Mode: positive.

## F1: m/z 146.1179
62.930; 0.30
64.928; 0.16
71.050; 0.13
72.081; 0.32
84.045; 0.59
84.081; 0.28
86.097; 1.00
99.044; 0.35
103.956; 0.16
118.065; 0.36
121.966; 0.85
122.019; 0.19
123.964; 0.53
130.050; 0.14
Composition C7H16NO2+; not identified further. This scan alone may not settle the call. Some main peaks are unassigned, so the spectrum may be mixed. RT = 1.4 min

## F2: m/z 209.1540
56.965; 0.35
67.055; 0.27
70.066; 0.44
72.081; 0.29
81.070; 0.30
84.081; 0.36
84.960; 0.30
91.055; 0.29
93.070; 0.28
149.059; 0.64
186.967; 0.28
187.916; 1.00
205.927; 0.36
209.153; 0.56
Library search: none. Formula: undetermined. Small ions: 93.070 C7H9+, 91.055 C7H7+, 81.070 C6H9+, 72.081 C4H10N+, 67.055 C5H7+. RT = 1.4 min

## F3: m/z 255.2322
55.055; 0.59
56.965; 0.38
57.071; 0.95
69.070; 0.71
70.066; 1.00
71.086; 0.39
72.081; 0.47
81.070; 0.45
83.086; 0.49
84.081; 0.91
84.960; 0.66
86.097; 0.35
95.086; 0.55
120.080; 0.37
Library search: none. Formula: undetermined. Small ions: 95.086 C7H11+, 83.086 C6H11+, 69.070 C5H9+, 57.071 C4H9+, 55.055 C4H7+. RT = 1.4 min

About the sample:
Species: Mus musculus
Instrument: Q Exactive Plus
Sample: material: large intestine tissue; intestine segment position: B; time: 10 days of treatment; treatment: none (uninfected); health: uninfected
Dataset: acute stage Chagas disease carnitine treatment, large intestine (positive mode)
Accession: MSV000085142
